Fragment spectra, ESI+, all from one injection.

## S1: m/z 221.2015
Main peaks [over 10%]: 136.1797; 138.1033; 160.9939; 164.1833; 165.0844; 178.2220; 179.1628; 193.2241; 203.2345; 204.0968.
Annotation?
Best ion formula, uncertain: C14H25N2+. This ion alone may not settle the call. Much of the strong signal is not assigned to this ion. Eluted at 88.1 min.

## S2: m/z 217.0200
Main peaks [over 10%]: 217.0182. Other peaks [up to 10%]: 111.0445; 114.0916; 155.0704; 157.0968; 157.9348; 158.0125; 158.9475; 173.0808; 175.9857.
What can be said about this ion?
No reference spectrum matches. Formula: undetermined. Eluted at 88.5 min.

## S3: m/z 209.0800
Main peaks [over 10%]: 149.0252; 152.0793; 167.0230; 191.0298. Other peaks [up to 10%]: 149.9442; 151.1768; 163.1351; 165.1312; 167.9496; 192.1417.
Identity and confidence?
Best ion formula, uncertain: C11H13O4+. A better scan would help confirm this. Much of the strong signal is not assigned to this ion. Eluted at 89.4 min.

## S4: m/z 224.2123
Main peaks [over 10%]: 98.0966 [C6H12N+]; 124.1124 [C8H14N+]; 125.1075 [C7H13N2+]; 138.1278 [C9H16N+]; 152.1435 [C10H18N+]; 164.1071; 164.1435 [C11H18N+]; 167.1543 [C10H19N2+]; 182.1540; 207.1854 [C13H23N2+].
Annotation?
C13H26N3+; most likely C13H25N3 as [M+H]+. No structure assigned. Eluted at 89.2 min.
Chance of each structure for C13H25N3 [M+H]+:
- CC(C)C1N2CC3(C)CN1CC(C)(C2)C3N 11%
- something else 89%

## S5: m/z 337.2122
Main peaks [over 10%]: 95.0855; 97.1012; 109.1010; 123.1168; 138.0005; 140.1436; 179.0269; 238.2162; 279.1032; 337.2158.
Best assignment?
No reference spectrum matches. Formula: undetermined. By mass alone: 140.1436 C9H18N+, 123.1168 C9H15+, 109.1010 C8H13+, 97.1012 C7H13+, 95.0855 C7H11+. Eluted at 87.9 min.

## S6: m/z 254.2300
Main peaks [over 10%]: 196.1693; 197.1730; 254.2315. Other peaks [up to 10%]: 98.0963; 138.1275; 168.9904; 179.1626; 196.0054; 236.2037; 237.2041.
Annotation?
Best ion formula, uncertain: C15H29N2O+. The selected precursor is its M+1 isotope peak. Eluted at 89.3 min.

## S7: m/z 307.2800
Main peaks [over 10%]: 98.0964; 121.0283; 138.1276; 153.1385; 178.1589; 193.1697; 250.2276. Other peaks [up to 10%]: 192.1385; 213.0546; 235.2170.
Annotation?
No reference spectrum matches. Formula: undetermined. By mass alone: 98.0964 C6H12N+. Eluted at 89.4 min.

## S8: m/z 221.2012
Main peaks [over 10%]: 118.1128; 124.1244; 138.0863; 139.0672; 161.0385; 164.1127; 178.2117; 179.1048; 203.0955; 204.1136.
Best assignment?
Best ion formula, uncertain: C14H25N2+. This ion alone may not settle the call. Much of the strong signal is not assigned to this ion. Eluted at 89.1 min.

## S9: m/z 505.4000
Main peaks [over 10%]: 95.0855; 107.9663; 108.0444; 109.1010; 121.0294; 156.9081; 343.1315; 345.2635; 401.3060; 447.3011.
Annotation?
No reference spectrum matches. Formula: undetermined. By mass alone: 109.1010 C8H13+, 95.0855 C7H11+. Eluted at 89.5 min.

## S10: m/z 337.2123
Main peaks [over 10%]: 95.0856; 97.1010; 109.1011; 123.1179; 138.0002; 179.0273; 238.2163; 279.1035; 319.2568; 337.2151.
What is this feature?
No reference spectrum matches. Formula: undetermined. By mass alone: 123.1179 C9H15+, 109.1011 C8H13+, 97.1010 C7H13+, 95.0856 C7H11+. Eluted at 88.9 min.

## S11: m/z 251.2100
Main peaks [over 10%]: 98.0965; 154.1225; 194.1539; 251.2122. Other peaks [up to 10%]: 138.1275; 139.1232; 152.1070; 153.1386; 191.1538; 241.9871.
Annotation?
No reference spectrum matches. Tentative formulas, best first: C15H27N2O+ (score 0.86, explains 81%). Top candidate: [M+H]+ of C15H26N2O. Assuming C15H27N2O+: fragment formulas: 194.1539 C12H20NO+, 191.1538 C12H19N2+, 154.1225 C9H16NO+, 153.1386 C9H17N2+, 152.1070 C9H14NO+, 139.1232 C8H15N2+, 138.1275 C9H16N+, 98.0965 C6H12N+. Eluted at 88.5 min.

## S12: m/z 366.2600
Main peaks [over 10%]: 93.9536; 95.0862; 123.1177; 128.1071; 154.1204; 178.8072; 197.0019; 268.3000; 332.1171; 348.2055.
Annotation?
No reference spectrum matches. Formula: undetermined. By mass alone: 123.1177 C9H15+, 95.0862 C7H11+. Eluted at 89.0 min.

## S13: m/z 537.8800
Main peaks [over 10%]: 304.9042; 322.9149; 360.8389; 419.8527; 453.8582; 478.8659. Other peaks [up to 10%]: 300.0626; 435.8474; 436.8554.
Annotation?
Likely inorganic or metal-containing ion. Eluted at 88.8 min.

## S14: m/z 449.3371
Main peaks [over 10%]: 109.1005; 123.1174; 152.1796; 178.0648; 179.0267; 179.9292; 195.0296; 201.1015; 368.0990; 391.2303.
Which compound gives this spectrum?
Best ion formula, uncertain: C26H45N2O4+. A better scan would help confirm this. Eluted at 88.8 min.

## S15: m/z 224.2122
Main peaks [over 10%]: 98.0965 [C6H12N+]; 100.1122 [C6H14N+]; 110.0963 [C7H12N+]; 125.1073 [C7H13N2+]; 138.1275 [C9H16N+]; 164.1069; 164.1433 [C11H18N+]; 167.1540 [C10H19N2+]; 181.1694 [C11H21N2+]; 182.1537.
What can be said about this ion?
C13H26N3+; most likely C13H25N3 as [M+H]+. No structure assigned. Eluted at 88.1 min.
Chance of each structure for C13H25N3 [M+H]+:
- CC(C)C1N2CC3(C)CN1CC(C)(C2)C3N 11%
- something else 89%

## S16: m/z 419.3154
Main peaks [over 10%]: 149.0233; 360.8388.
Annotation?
C26H43O4+; most likely C26H42O4 as [M+H]+. No structure assigned. Much of the strong signal is not assigned to this ion. Eluted at 88.6 min.

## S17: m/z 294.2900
Main peaks [over 10%]: 140.1432 [C9H18N+]; 180.1745 [C12H22N+]; 182.1900 [C12H24N+]; 195.1853 [C12H23N2+]; 237.2322 [C15H29N2+]; 294.2914 [precursor]. Other peaks [up to 10%]: 98.0964; 100.1123 [C6H14N+]; 138.1275; 197.2004.
Identity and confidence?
C18H36N3+; most likely C18H35N3 as [M+H]+. No structure assigned. Eluted at 88.1 min.

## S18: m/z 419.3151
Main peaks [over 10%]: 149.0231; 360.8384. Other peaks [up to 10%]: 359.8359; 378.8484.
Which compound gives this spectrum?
C26H43O4+; most likely C26H42O4 as [M+H]+. No structure assigned. Much of the strong signal is not assigned to this ion. Eluted at 89.6 min.

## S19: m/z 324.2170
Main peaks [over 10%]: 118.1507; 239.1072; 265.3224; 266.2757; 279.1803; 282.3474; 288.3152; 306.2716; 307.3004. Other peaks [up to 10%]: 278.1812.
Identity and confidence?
Best ion formula, uncertain: C18H30NO4+. Much of the strong signal is not assigned to this ion. Eluted at 89.3 min.

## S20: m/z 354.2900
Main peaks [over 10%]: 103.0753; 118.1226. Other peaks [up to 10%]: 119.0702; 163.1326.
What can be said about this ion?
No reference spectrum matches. Formula: undetermined. By mass alone: 118.1226 C6H16NO+. Eluted at 87.8 min.

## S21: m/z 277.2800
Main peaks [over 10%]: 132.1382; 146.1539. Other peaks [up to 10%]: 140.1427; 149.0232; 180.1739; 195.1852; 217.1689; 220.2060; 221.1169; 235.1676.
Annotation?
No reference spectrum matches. Formula: undetermined. Eluted at 88.1 min.

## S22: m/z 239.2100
Main peaks [over 10%]: 182.1538 [C11H20NO+]; 196.1695 [C12H22NO+]; 222.1851 [C14H24NO+]; 239.2116 [precursor]. Other peaks [up to 10%]: 124.1120 [C8H14N+]; 138.1277 [C9H16N+]; 139.1116 [C9H15O+]; 164.1434 [C11H18N+]; 197.0408; 221.2011 [C14H25N2+].
Identity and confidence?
C14H27N2O+; most likely C14H26N2O as [M+H]+. No structure assigned. Eluted at 88.0 min.

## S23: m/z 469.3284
Main peaks [over 10%]: 469.3277 [precursor]. Other peaks [up to 10%]: 101.0602 [C5H9O2+]; 109.1011 [C8H13+]; 111.0443 [C6H7O2+]; 157.0852 [C8H13O3+]; 175.0956 [C8H15O4+]; 212.2378; 296.3310; 329.1719 [C18H26NaO4+]; 356.3839.
Best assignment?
Best ion formula, uncertain: C28H46NaO4+. Class: Benzene and substituted derivatives. Eluted at 88.5 min.

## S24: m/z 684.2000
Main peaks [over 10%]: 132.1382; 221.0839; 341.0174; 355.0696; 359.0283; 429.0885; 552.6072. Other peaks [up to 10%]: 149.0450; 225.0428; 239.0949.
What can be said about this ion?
Likely siloxane background ion. Eluted at 88.7 min.

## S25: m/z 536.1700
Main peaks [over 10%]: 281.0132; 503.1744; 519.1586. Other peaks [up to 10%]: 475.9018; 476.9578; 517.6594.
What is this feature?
Likely siloxane background ion. A better scan would help confirm this. Eluted at 88.6 min.

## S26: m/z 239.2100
Main peaks [over 10%]: 182.1539 [C11H20NO+]; 196.1695 [C12H22NO+]; 222.1851 [C14H24NO+]; 239.2117 [precursor]. Other peaks [up to 10%]: 124.1120 [C8H14N+]; 138.1277 [C9H16N+]; 139.1117 [C9H15O+]; 164.1434 [C11H18N+]; 197.0405; 221.2012 [C14H25N2+].
Best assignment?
C14H27N2O+; most likely C14H26N2O as [M+H]+. No structure assigned. Eluted at 89.1 min.

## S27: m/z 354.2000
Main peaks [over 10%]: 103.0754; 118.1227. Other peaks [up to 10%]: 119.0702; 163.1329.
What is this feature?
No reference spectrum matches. Tentative formulas, best first: C17H28N3O5+ (score 0.12, explains 100%). By mass alone: 163.1329 C8H19O3+, 119.0702 C5H11O3+, 118.1227 C6H16NO+. Eluted at 88.9 min.

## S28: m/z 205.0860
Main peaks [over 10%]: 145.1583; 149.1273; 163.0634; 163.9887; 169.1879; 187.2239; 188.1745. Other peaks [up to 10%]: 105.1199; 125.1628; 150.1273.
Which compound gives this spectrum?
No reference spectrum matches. Formula: undetermined. Eluted at 88.1 min.

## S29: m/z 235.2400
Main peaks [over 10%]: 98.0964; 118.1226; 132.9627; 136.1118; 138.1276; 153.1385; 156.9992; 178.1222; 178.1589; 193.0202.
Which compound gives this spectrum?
The ion at 118.1226 would be the monomer if this is a proton-bound dimer. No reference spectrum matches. Formula: undetermined. Eluted at 89.5 min.

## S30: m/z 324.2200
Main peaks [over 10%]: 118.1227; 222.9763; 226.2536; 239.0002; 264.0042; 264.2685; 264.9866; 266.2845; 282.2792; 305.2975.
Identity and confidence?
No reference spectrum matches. Formula: undetermined. By mass alone: 118.1227 C6H16NO+. Eluted at 88.3 min.

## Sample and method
Source: Homo sapiens
Instrument: LTQ Orbitrap Velos
Preparation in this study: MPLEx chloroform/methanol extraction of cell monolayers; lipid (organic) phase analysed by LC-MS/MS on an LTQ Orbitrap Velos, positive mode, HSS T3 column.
Treatment: mock infection
Time: 0 h
Method: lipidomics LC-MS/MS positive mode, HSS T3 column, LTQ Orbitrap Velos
Material: primary human airway epithelial cells
Project: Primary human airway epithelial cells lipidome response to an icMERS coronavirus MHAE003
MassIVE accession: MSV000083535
